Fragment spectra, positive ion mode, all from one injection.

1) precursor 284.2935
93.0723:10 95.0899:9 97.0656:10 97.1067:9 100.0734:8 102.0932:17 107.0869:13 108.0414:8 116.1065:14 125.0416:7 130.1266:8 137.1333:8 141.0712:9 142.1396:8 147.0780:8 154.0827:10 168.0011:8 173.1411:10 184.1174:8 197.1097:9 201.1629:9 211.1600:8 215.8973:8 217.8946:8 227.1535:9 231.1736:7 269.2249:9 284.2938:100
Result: Ion formula probably C18H38NO+. This scan alone may not settle the call. Observed at 8.8 min.

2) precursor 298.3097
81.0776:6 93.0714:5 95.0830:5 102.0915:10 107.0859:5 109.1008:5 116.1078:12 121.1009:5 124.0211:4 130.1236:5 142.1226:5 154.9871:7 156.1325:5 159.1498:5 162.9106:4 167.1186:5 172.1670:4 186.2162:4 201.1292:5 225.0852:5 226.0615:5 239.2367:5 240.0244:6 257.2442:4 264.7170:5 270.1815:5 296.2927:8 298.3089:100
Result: Ion formula probably C19H40NO+. Observed at 9.0 min.

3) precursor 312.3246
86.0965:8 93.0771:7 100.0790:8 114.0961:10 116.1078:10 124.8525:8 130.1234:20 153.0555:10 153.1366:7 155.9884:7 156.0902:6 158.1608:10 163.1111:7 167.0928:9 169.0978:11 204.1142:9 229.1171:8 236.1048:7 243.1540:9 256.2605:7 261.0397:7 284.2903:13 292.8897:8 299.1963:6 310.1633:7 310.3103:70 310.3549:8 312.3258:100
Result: Mass differences fit C4H8 to 256.2605. Low-mass fragments fit 86.0965 C5H12N+. No confident formula. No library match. Observed at 9.2 min.

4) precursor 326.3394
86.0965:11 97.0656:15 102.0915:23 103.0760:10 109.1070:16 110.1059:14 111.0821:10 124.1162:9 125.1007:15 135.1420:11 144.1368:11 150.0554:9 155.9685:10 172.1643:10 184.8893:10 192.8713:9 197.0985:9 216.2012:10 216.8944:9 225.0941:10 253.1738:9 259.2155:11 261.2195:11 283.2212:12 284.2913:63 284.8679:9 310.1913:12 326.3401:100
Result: Mass differences fit C3H6 to 284.2913. Low-mass fragments fit 111.0821 C7H11O+, 86.0965 C5H12N+. Possible markers: 86.0965 (leucine or isoleucine immonium). No confident formula. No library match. Observed at 9.4 min.

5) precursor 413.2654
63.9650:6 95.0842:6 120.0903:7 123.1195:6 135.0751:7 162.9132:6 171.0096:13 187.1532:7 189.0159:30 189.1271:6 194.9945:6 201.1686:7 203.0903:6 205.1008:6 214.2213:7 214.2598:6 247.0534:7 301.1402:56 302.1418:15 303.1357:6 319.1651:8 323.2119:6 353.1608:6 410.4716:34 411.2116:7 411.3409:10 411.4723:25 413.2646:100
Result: [M+Na]+ of C24H38O4; a weak lead is Diisooctyl phthalate, CC(C)CCCCCOC(=O)c1ccccc1C(=O)OCCCCCC(C)C or something close to it. Observed at 9.4 min.

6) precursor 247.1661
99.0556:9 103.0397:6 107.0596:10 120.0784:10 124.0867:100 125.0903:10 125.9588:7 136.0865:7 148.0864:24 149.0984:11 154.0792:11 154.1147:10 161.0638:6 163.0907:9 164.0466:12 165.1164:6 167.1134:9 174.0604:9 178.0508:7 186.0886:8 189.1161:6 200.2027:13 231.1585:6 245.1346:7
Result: Ion formula probably C12H19N6+. This scan alone may not settle the call. (p = 0.71). Observed at 9.5 min.
Fragment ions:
- 148.0864: C8H10N3+ loss of C4H9N3
- 136.0865: C7H10N3+ loss of C5H9N3
- 124.0867: C6H10N3+ loss of C6H9N3
- 107.0596: C6H7N2+ loss of C6H12N4

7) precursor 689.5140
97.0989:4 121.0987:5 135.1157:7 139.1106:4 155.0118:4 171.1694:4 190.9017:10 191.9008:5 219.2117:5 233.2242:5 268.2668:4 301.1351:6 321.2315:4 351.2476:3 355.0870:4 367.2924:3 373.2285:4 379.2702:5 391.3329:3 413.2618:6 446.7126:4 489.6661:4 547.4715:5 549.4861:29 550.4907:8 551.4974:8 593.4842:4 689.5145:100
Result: Ion formula probably C38H74O8P+. (p = 0.58). Observed at 9.6 min.
Fragment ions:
- 689.5145: C38H74O8P+ (precursor)
- 547.4715: C35H63O4+ loss of C3H11O4P
- 413.2618: C19H42O7P+
- 391.3329: C22H48O3P+
- 233.2242: C17H29+
- 219.2117: C16H27+
- 139.1106: C9H15O+
- 135.1157: C10H15+
Ranked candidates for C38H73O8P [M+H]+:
- CCCCCCC=CCCCCCCCC(=O)OC(COC(=O)CCCCCCCCCCCCCCC)COP(=O)(O)OCCC, p=20%
- CCCCCCCCC=CCCCCCCCC(=O)OC(COC(=O)CCCCCCCCCCCCCCC)COP(=O)(O)OC, p=4%
- CCCCC=CCCCCCCCC(=O)OC(COC(=O)CCCCCCCCCCCCCCCCCC)COP(=O)(O)OCC, p=3%
- other, p=73%

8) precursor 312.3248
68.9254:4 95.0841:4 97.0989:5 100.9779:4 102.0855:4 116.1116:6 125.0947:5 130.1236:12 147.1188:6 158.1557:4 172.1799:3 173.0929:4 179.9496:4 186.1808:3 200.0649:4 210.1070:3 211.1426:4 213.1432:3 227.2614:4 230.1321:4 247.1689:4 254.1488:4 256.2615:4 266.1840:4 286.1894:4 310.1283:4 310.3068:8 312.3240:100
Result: Mass differences fit C4H8 to 256.2615. Low-mass fragments fit 158.1557 C9H20NO+. No confident formula. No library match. Observed at 9.6 min.

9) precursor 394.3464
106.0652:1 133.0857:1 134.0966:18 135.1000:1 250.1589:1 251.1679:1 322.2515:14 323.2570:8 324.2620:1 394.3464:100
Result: [M+H]+ of C28H43N, probably DODPA, CC(C)(C)CC(C)(C)c1ccc(Nc2ccc(C(C)(C)CC(C)(C)C)cc2)cc1. (p = 0.70). Observed at 10.1 min.
Fragment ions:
- 394.3464: C28H44N+ (precursor)
- 322.2515: C23H32N+ loss of C5H12
- 134.0966: C9H12N+
Ranked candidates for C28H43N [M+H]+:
- DODPA, CC(C)(C)CC(C)(C)c1ccc(Nc2ccc(C(C)(C)CC(C)(C)C)cc2)cc1, p=70%
- CCCCCC(C)(C)c1ccc(Nc2ccc(C(C)(C)CCCCC)cc2)cc1, p=12%
- CCC(C)(C)C(C)(C)c1ccc(Nc2ccc(C(C)(C)C(C)(C)CC)cc2)cc1, p=4%
- other, p=14%

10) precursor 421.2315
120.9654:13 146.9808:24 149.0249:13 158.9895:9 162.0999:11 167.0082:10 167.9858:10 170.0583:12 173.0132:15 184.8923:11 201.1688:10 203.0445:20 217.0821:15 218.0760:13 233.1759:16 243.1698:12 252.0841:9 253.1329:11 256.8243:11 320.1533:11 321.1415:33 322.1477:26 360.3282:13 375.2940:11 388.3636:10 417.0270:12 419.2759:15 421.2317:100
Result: Tentatively Tri(butoxyethyl)phosphate, CCCCOCCOP(=O)(OCCOCCCC)OCCOCCCC (C18H39O7P, [M+Na]+). Observed at 10.5 min.

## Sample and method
Source given for the study: environmental samples
Instrument: maXis
Preparation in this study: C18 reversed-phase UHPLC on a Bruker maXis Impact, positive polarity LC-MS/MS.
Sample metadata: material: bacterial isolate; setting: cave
Title: Cave Bacteria Metabolic Profiling
Tags: Cave Bacteria
